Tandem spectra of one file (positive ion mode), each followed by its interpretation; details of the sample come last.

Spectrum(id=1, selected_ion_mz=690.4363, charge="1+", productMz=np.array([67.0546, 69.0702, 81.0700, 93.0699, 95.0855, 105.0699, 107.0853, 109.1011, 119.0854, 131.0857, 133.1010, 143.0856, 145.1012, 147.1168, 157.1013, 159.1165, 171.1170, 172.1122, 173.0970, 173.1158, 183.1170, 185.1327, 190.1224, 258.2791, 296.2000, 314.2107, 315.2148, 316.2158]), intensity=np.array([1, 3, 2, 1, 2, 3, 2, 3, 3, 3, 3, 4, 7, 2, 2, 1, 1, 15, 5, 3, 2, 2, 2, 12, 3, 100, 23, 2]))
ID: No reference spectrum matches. No confident formula. Low-mass fragments fit 172.1122 C12H14N+. Retention time: 256 s.

Spectrum(id=2, selected_ion_mz=340.2269, charge="1+", productMz=np.array([67.0545, 69.0702, 79.0544, 81.0700, 91.0542, 93.0699, 95.0855, 105.0699, 107.0855, 109.1012, 117.0699, 119.0855, 123.0804, 131.0855, 133.1011, 143.0855, 145.1013, 157.1012, 161.0961, 195.1169, 202.0862, 216.1020, 230.1175, 231.1253, 232.1306, 279.1739, 284.1638, 340.2276]), intensity=np.array([14, 11, 9, 12, 10, 12, 11, 7, 6, 27, 6, 11, 5, 8, 8, 6, 6, 8, 6, 5, 15, 8, 9, 58, 7, 10, 13, 100]), ann=["C5H7+", "C5H9+", "C6H7+", "C6H9+", "C7H7+", "C7H9+", "C7H11+", "C8H9+", "C8H11+", "C8H13+", "C9H9+", "C9H11+", "C8H11O+", "", "C10H13+", "C11H11+", "", "C12H13+", "C11H13O+", "C15H15+", "C12H12NO2+", "C13H14NO2+", "C14H16NO2+", "C14H17NO2+•", "", "C20H23O+", "C18H22NO2+", "C22H30NO2+ precursor"])
ID: Tentative composition C22H30NO2+. Retention time: 252 s.

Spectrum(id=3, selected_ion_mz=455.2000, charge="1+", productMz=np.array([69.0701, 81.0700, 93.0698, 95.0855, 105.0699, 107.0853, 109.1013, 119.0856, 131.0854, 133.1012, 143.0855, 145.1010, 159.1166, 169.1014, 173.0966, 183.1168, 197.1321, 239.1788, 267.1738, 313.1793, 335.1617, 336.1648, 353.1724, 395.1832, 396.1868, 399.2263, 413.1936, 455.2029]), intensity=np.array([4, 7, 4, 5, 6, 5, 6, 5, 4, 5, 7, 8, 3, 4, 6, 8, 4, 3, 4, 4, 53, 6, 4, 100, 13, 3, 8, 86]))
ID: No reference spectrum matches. No confident formula. Low-mass fragments fit 143.0855 C11H11+, 119.0856 C9H11+, 109.1013 C8H13+, 107.0853 C8H11+, 105.0699 C8H9+, 95.0855 C7H11+, 81.0700 C6H9+. Retention time: 250 s.

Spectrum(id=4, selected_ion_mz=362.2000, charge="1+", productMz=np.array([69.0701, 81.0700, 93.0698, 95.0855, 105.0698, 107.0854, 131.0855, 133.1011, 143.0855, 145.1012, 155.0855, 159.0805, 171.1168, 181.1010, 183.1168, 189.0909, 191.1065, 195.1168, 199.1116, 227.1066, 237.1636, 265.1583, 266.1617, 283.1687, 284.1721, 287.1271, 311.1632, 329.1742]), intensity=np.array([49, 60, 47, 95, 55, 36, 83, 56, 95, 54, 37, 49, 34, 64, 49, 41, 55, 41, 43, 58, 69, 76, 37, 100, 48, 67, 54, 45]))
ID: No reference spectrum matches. No confident formula. Low-mass fragments fit 171.1168 C13H15+, 155.0855 C12H11+, 143.0855 C11H11+, 133.1011 C10H13+, 107.0854 C8H11+, 105.0698 C8H9+, 95.0855 C7H11+, 93.0698 C7H9+, 81.0700 C6H9+, 69.0701 C5H9+. Retention time: 237 s.

Spectrum(id=5, selected_ion_mz=402.2635, charge="1+", productMz=np.array([67.0545, 69.0702, 81.0700, 95.0856, 105.0698, 109.1012, 131.0856, 143.0856, 145.1012, 157.1013, 159.0804, 159.1170, 171.1168, 185.1326, 199.1481, 242.1538, 253.1948, 254.1540, 255.2106, 310.2157, 311.2200, 314.1743, 341.2079, 352.2272, 370.2379, 371.2411, 383.2192, 402.2690]), intensity=np.array([5, 8, 6, 5, 6, 27, 14, 12, 6, 7, 5, 6, 5, 5, 11, 8, 6, 11, 6, 45, 5, 8, 12, 21, 100, 14, 7, 18]), ann=["C5H7+", "C5H9+", "C6H9+", "C7H11+", "C8H9+", "C8H13+", "", "C11H11+", "", "C12H13+", "C11H11O+", "C12H15+", "C13H15+", "C14H17+", "C15H19+", "C16H20NO+", "C19H25+", "C17H20NO+", "C19H27+", "C21H28NO+", "", "C19H24NO3+", "", "C23H30NO2+", "C23H32NO3+", "", "", ""])
ID: C24H36NO4+; most likely C24H35NO4 as [M+H]+. No structure assigned. Retention time: 240 s.

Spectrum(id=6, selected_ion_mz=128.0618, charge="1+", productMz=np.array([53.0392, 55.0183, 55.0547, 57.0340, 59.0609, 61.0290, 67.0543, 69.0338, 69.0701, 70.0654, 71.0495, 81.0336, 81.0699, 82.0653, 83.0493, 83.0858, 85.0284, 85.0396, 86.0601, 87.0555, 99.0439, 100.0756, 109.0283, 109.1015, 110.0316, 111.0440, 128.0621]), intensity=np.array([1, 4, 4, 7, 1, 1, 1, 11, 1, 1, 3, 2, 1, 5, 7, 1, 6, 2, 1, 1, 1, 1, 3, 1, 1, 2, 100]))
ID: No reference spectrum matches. No confident formula. Low-mass fragments fit 53.0392 C4H5+. Retention time: 253 s.

Spectrum(id=7, selected_ion_mz=382.2591, charge="1+", productMz=np.array([69.0702, 81.0700, 93.0700, 95.0855, 105.0699, 107.0855, 109.1012, 119.0855, 121.1011, 123.0805, 131.0856, 133.1011, 143.0856, 145.1012, 147.1168, 157.1013, 159.1169, 173.0961, 185.1324, 243.1743, 269.1892, 279.1738, 297.1840, 315.1953, 323.1980, 328.1984, 333.2064, 341.2088]), intensity=np.array([30, 39, 34, 37, 40, 27, 47, 54, 24, 25, 35, 28, 29, 100, 29, 30, 31, 38, 19, 42, 24, 21, 41, 43, 41, 21, 20, 55]), ann=["C5H9+", "C6H9+", "C7H9+", "C7H11+", "C8H9+", "C8H11+", "C8H13+", "C9H11+", "C9H13+", "C8H11O+", "", "C10H13+", "C11H11+", "", "C11H15+", "C12H13+", "C12H15+", "C12H13O+", "C14H17+", "", "C19H25O+", "C20H23O+", "C20H25O2+", "C20H27O3+", "", "", "C20H29O4+", ""])
ID: Tentative composition C21H36NO5+. This scan alone may not settle the call. Retention time: 256 s.

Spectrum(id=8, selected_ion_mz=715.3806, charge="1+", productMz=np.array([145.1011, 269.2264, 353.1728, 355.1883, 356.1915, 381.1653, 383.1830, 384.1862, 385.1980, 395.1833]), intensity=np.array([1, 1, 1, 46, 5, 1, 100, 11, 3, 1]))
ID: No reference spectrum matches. Candidate ion formulas, none certain: C36H60O12P+ (score 0.22, explains 100%). Retention time: 240 s.

Spectrum(id=9, selected_ion_mz=395.1826, charge="1+", productMz=np.array([69.0703, 81.0700, 83.0105, 95.0856, 105.0698, 107.0854, 109.1013, 119.0856, 131.0854, 143.0857, 145.1013, 157.1008, 159.0807, 159.1170, 174.1039, 197.0938, 213.0886, 223.1308, 255.0988, 256.1066, 264.1743, 279.1974, 299.2002, 351.1935, 353.1725, 355.1882, 377.2292, 395.1833]), intensity=np.array([1, 1, 2, 1, 1, 1, 1, 1, 1, 1, 1, 1, 1, 1, 2, 2, 10, 1, 2, 3, 1, 1, 1, 1, 1, 27, 3, 100]), ann=["", "", "C2H4NaO2+", "", "", "", "", "", "", "", "", "", "C11H11O+", "", "", "C12H14NaO+", "C12H14NaO2+", "", "C14H16NaO3+", "", "", "", "", "", "C20H26NaO4+", "", "", "C22H28NaO5+ precursor"])
ID: Tentative composition C22H28NaO5+. Retention time: 240 s.
Chance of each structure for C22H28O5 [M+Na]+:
  Pyrethrin II, C=CC=CCC1=C(C)C(OC(=O)C2C(C=C(C)C(=O)OC)C2(C)C)CC1=O (0.25)
  not listed (0.75)

Spectrum(id=10, selected_ion_mz=480.2950, charge="1+", productMz=np.array([59.0608, 69.0702, 81.0700, 93.0698, 95.0854, 105.0698, 107.0855, 109.1012, 119.0855, 131.0853, 133.1012, 143.0854, 145.1011, 147.0434, 152.0705, 157.1009, 159.1168, 171.1161, 173.0959, 183.1171, 185.1320, 251.1797, 269.1891, 315.1954, 405.2525, 462.2649, 463.2663, 480.2957]), intensity=np.array([100, 21, 33, 20, 30, 35, 31, 61, 23, 34, 24, 22, 63, 30, 20, 17, 20, 20, 17, 21, 19, 16, 20, 19, 30, 67, 21, 40]), ann=["", "C5H9+", "C6H9+", "C7H9+", "C7H11+", "C8H9+", "C8H11+", "C8H13+", "C9H11+", "", "C10H13+", "C11H11+", "", "C9H7O2+", "C8H10NO2+", "C12H13+", "C12H15+", "C13H15+", "C12H13O+", "C14H15+", "C14H17+", "C19H23+", "C19H25O+", "C20H27O3+", "C23H35NO5+•", "", "", "C26H42NO7+ precursor"])
ID: Ion formula C26H42NO7+; adduct and structure open. Retention time: 234 s.

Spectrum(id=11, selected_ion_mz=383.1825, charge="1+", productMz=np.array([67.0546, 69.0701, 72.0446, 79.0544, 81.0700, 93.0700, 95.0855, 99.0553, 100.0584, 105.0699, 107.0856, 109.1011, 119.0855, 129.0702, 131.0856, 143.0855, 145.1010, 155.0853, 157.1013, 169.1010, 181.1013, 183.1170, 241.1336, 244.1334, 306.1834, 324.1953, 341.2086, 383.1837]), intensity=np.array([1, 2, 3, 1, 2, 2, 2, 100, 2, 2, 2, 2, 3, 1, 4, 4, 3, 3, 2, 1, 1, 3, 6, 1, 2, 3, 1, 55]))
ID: Ion formula C21H28NaO5+; adduct and structure open. This ion alone may not settle the call. Much of the strong signal is not assigned to this ion. Retention time: 234 s.

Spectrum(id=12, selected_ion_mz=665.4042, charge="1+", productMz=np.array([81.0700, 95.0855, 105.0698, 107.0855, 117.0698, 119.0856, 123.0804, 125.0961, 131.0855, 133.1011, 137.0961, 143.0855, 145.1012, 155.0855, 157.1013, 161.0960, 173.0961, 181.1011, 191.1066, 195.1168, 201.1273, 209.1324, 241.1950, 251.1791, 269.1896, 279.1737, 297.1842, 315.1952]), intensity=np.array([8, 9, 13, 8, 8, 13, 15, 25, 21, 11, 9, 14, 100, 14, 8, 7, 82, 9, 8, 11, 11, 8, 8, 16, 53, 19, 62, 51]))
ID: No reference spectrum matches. Candidate ion formulas, none certain: C40H57O8+ (score 0.73, explains 100%). If right, neutral C40H56O8, [M+H]+. If C40H57O8+: assigned ions: 315.1952 C20H27O3+, 297.1842 C20H25O2+, 279.1737 C20H23O+, 269.1896 C19H25O+, 251.1791 C19H23+, 241.1950 C18H25+, 209.1324 C16H17+, 201.1273 C14H17O+, 195.1168 C15H15+, 191.1066 C12H15O2+, 181.1011 C14H13+, 173.0961 C12H13O+, 161.0960 C11H13O+, 157.1013 C12H13+, 155.0855 C12H11+, 143.0855 C11H11+, 137.0961 C9H13O+, 133.1011 C10H13+, 125.0961 C8H13O+, 123.0804 C8H11O+, 119.0856 C9H11+, 117.0698 C9H9+, 107.0855 C8H11+, 105.0698 C8H9+, 95.0855 C7H11+, 81.0700 C6H9+. Retention time: 237 s.

Spectrum(id=13, selected_ion_mz=451.2563, charge="1+", productMz=np.array([69.0701, 81.0700, 95.0855, 105.0699, 107.0855, 131.0855, 133.1011, 143.0855, 145.1011, 161.0961, 183.1167, 189.0909, 190.0947, 217.1222, 267.1736, 295.1690, 304.2032, 310.2519, 313.1790, 314.1828, 332.2339, 351.1567, 375.2408, 376.2438, 407.2669, 408.2702, 434.2298, 451.2567]), intensity=np.array([4, 5, 4, 5, 4, 6, 6, 7, 9, 5, 5, 20, 4, 6, 7, 8, 10, 14, 17, 8, 16, 18, 100, 15, 74, 11, 6, 17]), ann=["", "C6H9+", "C7H11+", "C8H9+", "", "", "C10H13+", "C11H11+", "", "C11H13O+", "C14H15+", "C12H13O2+", "", "C14H17O2+", "C19H23O+", "C20H23O2+", "C20H27NNa+", "", "C20H25O3+", "", "C22H31NNa+", "C20H24NaO4+", "C23H32N2NaO+", "", "C24H36N2NaO2+", "", "C25H33NNaO4+", "C25H36N2NaO4+ precursor"])
ID: Tentative composition C25H36N2NaO4+. Retention time: 249 s.

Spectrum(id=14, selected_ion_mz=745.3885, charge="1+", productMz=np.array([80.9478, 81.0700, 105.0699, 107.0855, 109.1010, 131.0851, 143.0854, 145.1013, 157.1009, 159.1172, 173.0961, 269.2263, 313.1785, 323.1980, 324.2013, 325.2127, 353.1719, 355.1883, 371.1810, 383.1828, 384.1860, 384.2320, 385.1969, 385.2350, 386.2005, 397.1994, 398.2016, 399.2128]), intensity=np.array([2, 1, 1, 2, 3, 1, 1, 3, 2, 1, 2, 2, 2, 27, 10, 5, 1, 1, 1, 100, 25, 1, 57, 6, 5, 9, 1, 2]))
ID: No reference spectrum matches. Candidate ion formulas, none certain: C39H57N2O12+ (score 0.13, explains 97%). Retention time: 251 s.

Spectrum(id=15, selected_ion_mz=145.1009, charge="1+", productMz=np.array([59.0608, 60.0448, 62.9295, 67.0546, 85.0286, 85.0397, 91.0542, 100.1123, 103.0542, 103.9557, 104.0458, 105.0699, 115.0541, 117.0699, 118.0732, 121.9662, 122.0192, 128.0619, 129.0691, 130.0778, 143.0855, 145.1013]), intensity=np.array([2, 1, 5, 2, 1, 2, 6, 2, 1, 3, 1, 11, 1, 19, 1, 32, 2, 1, 1, 9, 3, 100]), ann=["", "", "", "C5H7+", "", "", "C7H7+", "", "", "", "", "C8H9+", "C9H7+", "C9H9+", "", "", "", "", "", "C10H10+•", "", ""])
ID: Ion formula C11H13+; adduct and structure open. Retention time: 237 s.

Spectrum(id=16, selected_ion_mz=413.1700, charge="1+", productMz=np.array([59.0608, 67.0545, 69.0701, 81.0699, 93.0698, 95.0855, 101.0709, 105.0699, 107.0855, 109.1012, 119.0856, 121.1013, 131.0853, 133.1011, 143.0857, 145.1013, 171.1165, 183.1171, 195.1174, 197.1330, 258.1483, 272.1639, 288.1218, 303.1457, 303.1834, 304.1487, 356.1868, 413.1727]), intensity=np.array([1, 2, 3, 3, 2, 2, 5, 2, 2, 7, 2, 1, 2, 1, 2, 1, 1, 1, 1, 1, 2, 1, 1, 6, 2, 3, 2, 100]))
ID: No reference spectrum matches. Candidate ion formulas, none certain: C22H25N2O6+ (score 0.76, explains 90%). If right, neutral C22H24N2O6, [M+H]+. If C22H25N2O6+: peaks explained: 288.1218 C16H18NO4+, 272.1639 C17H22NO2+, 258.1483 C16H20NO2+, 197.1330 C15H17+, 195.1174 C15H15+, 183.1171 C14H15+, 171.1165 C13H15+, 143.0857 C11H11+, 133.1011 C10H13+, 121.1013 C9H13+, 119.0856 C9H11+, 109.1012 C8H13+, 107.0855 C8H11+, 105.0699 C8H9+, 101.0709 C4H9N2O+, 95.0855 C7H11+, 93.0698 C7H9+, 81.0699 C6H9+, 69.0701 C5H9+, 67.0545 C5H7+, 59.0608 C2H7N2+. Retention time: 253 s.

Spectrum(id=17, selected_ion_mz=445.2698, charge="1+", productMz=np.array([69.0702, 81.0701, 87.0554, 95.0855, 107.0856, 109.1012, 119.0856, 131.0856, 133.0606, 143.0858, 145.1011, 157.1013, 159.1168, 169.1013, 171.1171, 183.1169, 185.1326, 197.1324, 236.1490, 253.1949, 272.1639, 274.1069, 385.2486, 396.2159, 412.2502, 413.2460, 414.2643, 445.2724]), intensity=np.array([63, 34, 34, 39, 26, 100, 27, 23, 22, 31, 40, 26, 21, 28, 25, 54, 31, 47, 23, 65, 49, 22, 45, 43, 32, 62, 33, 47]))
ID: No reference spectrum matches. Candidate ion formulas, none certain: C25H37N2O5+ (score 0.29, explains 90%). Losses from the precursor: C2H4O2 to 385.2486. Low-mass fragments fit 171.1171 C13H15+, 169.1013 C13H13+, 159.1168 C12H15+, 157.1013 C12H13+, 143.0858 C11H11+, 119.0856 C9H11+, 109.1012 C8H13+, 107.0856 C8H11+, 95.0855 C7H11+, 87.0554 C3H7N2O+, 81.0701 C6H9+, 69.0702 C5H9+. Retention time: 248 s.

Spectrum(id=18, selected_ion_mz=361.2008, charge="1+", productMz=np.array([69.0702, 81.0700, 93.0699, 95.0855, 105.0699, 107.0855, 131.0855, 133.1011, 143.0856, 145.1012, 155.0854, 157.1012, 159.0804, 169.1012, 181.1011, 183.1168, 189.0909, 195.1168, 227.1070, 237.1638, 247.1478, 255.1743, 265.1584, 283.1689, 293.1529, 297.1841, 311.1633, 329.1744]), intensity=np.array([26, 38, 30, 83, 32, 36, 45, 24, 41, 43, 27, 26, 24, 25, 50, 31, 26, 39, 30, 93, 23, 31, 97, 100, 37, 25, 54, 24]), ann=["C5H9+", "C6H9+", "C7H9+", "C7H11+", "C8H9+", "C8H11+", "", "C10H13+", "C11H11+", "", "C12H11+", "C12H13+", "C11H11O+", "C13H13+", "C14H13+", "C14H15+", "C12H13O2+", "C15H15+", "C15H15O2+", "C18H21+", "C19H19+", "C18H23O+", "C19H21O+", "C19H23O2+", "C20H21O2+", "C20H25O2+", "C20H23O3+", "C20H25O4+"])
ID: C21H29O5+; most likely C21H28O5 as [M+H]+. No structure assigned. Retention time: 251 s.

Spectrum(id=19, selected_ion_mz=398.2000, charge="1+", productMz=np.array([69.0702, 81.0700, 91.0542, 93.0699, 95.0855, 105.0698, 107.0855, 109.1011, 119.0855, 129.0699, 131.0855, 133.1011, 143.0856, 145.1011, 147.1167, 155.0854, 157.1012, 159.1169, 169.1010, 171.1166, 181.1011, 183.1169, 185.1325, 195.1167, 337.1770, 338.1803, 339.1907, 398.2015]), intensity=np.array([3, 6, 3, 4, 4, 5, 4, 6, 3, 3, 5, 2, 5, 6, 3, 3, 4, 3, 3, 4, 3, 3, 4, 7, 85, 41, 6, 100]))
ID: Tentative composition C22H30NaO5+. The selected precursor is its M+1 isotope peak. Retention time: 245 s.

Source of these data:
Source given for the study: environmental samples
Mass spectrometer: Q Exactive
Study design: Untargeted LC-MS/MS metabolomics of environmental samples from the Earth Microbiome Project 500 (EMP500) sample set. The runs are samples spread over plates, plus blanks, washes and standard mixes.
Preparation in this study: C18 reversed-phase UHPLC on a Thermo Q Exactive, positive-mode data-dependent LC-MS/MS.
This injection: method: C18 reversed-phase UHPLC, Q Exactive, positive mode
Data set: EMP 500 Metabolomics
Tags: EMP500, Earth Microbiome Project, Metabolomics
